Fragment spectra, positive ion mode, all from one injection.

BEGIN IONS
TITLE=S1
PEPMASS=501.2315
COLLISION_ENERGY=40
386.2452 8
368.2336 4
325.1993 100 C16H30NaO5+
325.1671 11
307.1893 6 C16H28NaO4+
301.1189 9
217.0323 5 C6H10NaO7+
151.0755 9 C9H11O2+
114.0663 3
END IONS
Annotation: C22H38NaO11+; most likely C22H38O11 as [M+Na]+. No structure assigned. This scan alone may not settle the call. Estimated probability 0.82.

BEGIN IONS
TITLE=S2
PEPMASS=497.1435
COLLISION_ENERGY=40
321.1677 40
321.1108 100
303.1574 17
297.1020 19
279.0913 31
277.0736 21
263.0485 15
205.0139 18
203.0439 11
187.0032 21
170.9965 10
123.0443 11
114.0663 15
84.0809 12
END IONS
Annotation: Losses from the precursor: C6H8O6 to 321.1108. By mass alone: 123.0443 C7H7O2+, 114.0663 C4H8N3O+, 84.0809 C5H10N+.

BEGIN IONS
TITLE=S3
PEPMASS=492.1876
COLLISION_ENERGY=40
412.3214 14
334.1333 14
316.1556 17 C18H22NO4+
281.1176 22 C18H17O3+
276.0536 10
272.1651 10 C17H22NO2+
263.1072 32 C18H15O2+
175.1485 10 C13H19+
161.1327 10 C12H17+
141.0184 10 C6H5O4+
133.0651 100 C9H9O+
114.0666 17
107.0495 43 C7H7O+
85.0286 12 C4H5O2+
END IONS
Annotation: C24H30NO10+; most likely C24H26O10 as [M+NH4]+. No structure assigned. Estimated probability 0.86.

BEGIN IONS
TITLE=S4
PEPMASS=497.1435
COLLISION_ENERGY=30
321.2049 3
321.1891 4
321.1678 12
321.1105 100 C18H18NaO4+
303.1572 5
277.0735 3
233.0087 3
187.0029 4
169.0612 4
END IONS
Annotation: Ion formula probably C24H26NaO10+. This scan alone may not settle the call. Estimated probability 0.74.

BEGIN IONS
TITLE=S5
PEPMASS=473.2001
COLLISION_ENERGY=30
357.0823 3
315.1491 8
297.2043 37 C15H30NaO4+
297.1680 100 C14H26NaO5+
297.1378 6
297.1091 9
278.1754 6
269.0701 6
180.1019 3
166.0865 11
133.0861 4
124.0756 4
89.0601 10 C4H9O2+
73.0285 4 C3H5O2+
END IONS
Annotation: C20H34NaO11+; most likely C20H34O11 as [M+Na]+. No structure assigned. Estimated probability 0.77.

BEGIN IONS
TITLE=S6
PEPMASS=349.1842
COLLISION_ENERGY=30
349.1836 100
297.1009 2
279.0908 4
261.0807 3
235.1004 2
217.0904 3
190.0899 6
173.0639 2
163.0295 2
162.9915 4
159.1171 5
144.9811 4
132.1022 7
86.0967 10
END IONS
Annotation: By mass alone: 159.1171 C12H15+, 132.1022 C6H14NO2+, 86.0967 C5H12N+.

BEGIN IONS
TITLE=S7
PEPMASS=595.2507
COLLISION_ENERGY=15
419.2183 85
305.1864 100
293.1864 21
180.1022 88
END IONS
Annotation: Losses from the precursor: C6H8O6 to 419.2183. Candidate ion formulas, none certain: C28H39N2O12+ (100% of fragment height). Assuming C28H39N2O12+: assigned ions: 419.2183 C22H31N2O6+, 305.1864 C17H25N2O3+, 293.1864 C16H25N2O3+, 180.1022 C10H14NO2+.

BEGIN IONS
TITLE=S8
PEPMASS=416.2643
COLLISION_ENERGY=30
416.2641 100 C21H38NO7+ (precursor)
297.1695 20 C16H25O5+
293.1746 16
291.1452 18 C13H23O7+
279.1590 25
219.1377 32 C14H19O2+
218.0809 16 C12H12NO3+
201.1271 17 C14H17O+
195.1377 19 C12H19O2+
173.1322 16 C13H17+
159.1166 22 C12H15+
149.1322 13 C11H17+
85.0281 52 C4H5O2+
60.0805 24 C3H10N+
END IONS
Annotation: C21H38NO7+; most likely C21H37NO7 as [M+H]+. No structure assigned. Likely class: Fatty Acyls. Estimated probability 0.97.

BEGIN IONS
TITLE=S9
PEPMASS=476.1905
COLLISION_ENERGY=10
476.1901 100 C24H30NO9+ (precursor)
459.2804 1
300.1581 6 C15H24O6+•
END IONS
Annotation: Ion formula probably C24H30NO9+. This scan alone may not settle the call. Estimated probability 0.72.

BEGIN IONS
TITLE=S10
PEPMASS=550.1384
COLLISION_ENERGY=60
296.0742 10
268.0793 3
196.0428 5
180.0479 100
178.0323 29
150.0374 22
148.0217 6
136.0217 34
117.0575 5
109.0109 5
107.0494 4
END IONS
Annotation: Candidate ion formulas, none certain: C25H28NO11S+ (97% of fragment height). Assuming C25H28NO11S+: fragment formulas: 296.0742 C17H14NO2S+, 196.0428 C9H10NO2S+, 180.0479 C9H10NOS+, 178.0323 C9H8NOS+, 150.0374 C8H8NS+, 109.0109 C6H5S+.

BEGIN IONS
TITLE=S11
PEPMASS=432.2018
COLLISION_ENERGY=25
256.1699 9 C17H22NO+
167.0855 100 C13H11+ (piece *C(c1ccccc1)c1ccccc1)
END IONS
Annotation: Likely Diphenhydramine N-glucuronide, C[N+](C)(CCOC(c1ccccc1)c1ccccc1)C1OC(C(=O)O)C(O)C(O)C1O (C23H30NO7, [M]+). Likely class: Organooxygen compounds. Estimated probability 0.78.
Structure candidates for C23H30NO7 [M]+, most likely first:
Diphenhydramine N-glucuronide, C[N+](C)(CCOC(c1ccccc1)c1ccccc1)C1OC(C(=O)O)C(O)C(O)C1O: 78%
something else: 22%

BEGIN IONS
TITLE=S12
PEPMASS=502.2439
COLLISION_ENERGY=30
502.2435 11 C27H36NO8+ (precursor)
326.2122 100 C21H28NO2+
325.1988 5
308.2016 8 C21H26NO+
204.1020 6 C12H14NO2+
188.1070 13 C12H14NO+
186.0914 11 C12H12NO+
157.0649 22 C11H9O+
144.0808 14 C10H10N+
121.1013 10 C9H13+
105.0699 9 C8H9+
93.0700 58 C7H9+
91.0543 6 C7H7+
79.0543 5 C6H7+
END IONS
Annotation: C27H36NO8+; most likely C27H35NO8 as [M+H]+. No structure assigned. Estimated probability 0.82.

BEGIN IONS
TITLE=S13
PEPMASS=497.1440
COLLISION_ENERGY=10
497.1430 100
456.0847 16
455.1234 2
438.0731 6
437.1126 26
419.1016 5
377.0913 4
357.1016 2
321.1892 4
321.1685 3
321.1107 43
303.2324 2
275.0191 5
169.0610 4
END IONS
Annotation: Ion formula probably C24H26NaO10+. This scan alone may not settle the call.

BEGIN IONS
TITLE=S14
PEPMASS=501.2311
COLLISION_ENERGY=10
501.2309 100 C22H38NaO11+ (precursor)
423.1654 2
325.1984 12 C16H30NaO5+
END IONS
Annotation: C22H38NaO11+; most likely C22H38O11 as [M+Na]+. No structure assigned. This scan alone may not settle the call. Estimated probability 0.82.

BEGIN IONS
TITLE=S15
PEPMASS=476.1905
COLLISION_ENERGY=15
476.1903 100 C24H30NO9+ (precursor)
459.2806 2
300.1582 23 C15H24O6+•
END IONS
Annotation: Ion formula probably C24H30NO9+. Estimated probability 0.73.

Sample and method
Organism listed for the study: Homo sapiens
Data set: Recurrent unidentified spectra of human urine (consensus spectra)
